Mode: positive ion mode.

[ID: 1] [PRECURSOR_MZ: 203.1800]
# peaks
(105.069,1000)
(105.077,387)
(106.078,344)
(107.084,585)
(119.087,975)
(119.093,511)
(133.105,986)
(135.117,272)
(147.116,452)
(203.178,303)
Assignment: Ion formula probably C15H23+. This scan alone may not settle the call. Some main peaks are unassigned, so the spectrum may be mixed. It comes off at 572 s. CE 20.

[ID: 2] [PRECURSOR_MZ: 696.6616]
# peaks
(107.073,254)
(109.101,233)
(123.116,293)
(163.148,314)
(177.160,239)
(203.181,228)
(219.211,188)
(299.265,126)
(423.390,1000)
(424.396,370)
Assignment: Ion formula C47H86NO2+; adduct and structure open. This scan alone may not settle the call. It comes off at 574 s. CE 20.

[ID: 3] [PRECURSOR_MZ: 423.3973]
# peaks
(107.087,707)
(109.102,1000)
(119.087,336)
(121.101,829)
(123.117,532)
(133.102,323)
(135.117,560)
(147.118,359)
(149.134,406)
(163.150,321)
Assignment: Ion formula probably C31H51+. Estimated probability 0.72. It comes off at 572 s. CE 20.
Peaks: m/z 135.117 C10H15+ | m/z 123.117 C9H15+ | m/z 109.102 C8H13+

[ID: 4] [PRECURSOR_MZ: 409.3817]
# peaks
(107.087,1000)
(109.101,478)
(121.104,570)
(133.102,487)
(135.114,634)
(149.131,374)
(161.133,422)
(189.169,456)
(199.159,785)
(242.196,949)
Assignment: Ion formula probably C30H49+. Possibly formed in the source. Some main peaks are unassigned, so the spectrum may be mixed. It comes off at 570 s. CE 20.

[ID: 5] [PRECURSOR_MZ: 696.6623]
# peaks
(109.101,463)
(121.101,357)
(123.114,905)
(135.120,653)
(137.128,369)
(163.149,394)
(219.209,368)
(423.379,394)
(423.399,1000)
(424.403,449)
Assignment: Ion formula C47H86NO2+; adduct and structure open. This scan alone may not settle the call. Some main peaks are unassigned, so the spectrum may be mixed. It comes off at 572 s. CE 20.

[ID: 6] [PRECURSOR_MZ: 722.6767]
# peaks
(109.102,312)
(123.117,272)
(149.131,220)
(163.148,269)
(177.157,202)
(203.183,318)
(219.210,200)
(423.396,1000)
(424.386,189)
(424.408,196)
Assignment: Likely formula C49H84O2 ([M+NH4]+, ion C49H88NO2+). This scan alone may not settle the call. Estimated probability 0.86. It comes off at 574 s. CE 20.
Ranked candidates for C49H84O2 [M+NH4]+: CCCCCCCCCCCC=CCCCCCCCC(=O)OC1CCC2(C)C(=CCC3C2CCC2(C)C(C(C)C=CC(C)C(C)C)CCC32)C1: 16% | CCCCCCCCCC=CC=CCCCCCCCC(=O)OC1CCC2(C)C(=CCC3C2CCC2(C)C(C(C)CCC(C)C(C)C)CCC32)C1: 8% | CCCCCC=CCC=CCCCCCCCCCC(=O)OC1CCC2(C)C(=CCC3C2CCC2(C)C(C(C)CCC(CC)C(C)C)CCC32)C1: 3% | none of these: 73%
Peaks: m/z 424.408 C31H52+• | m/z 423.396 C31H51+ | m/z 219.210 C16H27+ | m/z 163.148 C12H19+ | m/z 123.117 C9H15+ | m/z 109.102 C8H13+

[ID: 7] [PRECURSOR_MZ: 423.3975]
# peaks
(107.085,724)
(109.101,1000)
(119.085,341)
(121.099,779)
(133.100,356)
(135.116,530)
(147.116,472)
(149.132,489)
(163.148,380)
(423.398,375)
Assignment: Ion formula probably C31H51+. Estimated probability 0.72. It comes off at 574 s. CE 20.
Peaks: m/z 423.398 precursor | m/z 163.148 C12H19+ | m/z 149.132 C11H17+ | m/z 135.116 C10H15+ | m/z 119.085 C9H11+ | m/z 109.101 C8H13+ | m/z 107.085 C8H11+

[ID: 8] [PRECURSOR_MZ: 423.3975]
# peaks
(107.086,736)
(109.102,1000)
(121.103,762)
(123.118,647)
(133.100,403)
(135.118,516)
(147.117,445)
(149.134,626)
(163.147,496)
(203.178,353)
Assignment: Ion formula probably C31H51+. Estimated probability 0.53. It comes off at 573 s. CE 20.
Peaks: m/z 163.147 C12H19+ | m/z 147.117 C11H15+ | m/z 135.118 C10H15+ | m/z 133.100 C10H13+ | m/z 109.102 C8H13+ | m/z 107.086 C8H11+

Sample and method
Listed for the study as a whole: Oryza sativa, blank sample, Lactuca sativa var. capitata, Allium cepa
Mass spectrometer: Waters Xevo G2 Q-Tof
Sample metadata: organism: Musa x paradisiaca; tissue: pericarp
Project: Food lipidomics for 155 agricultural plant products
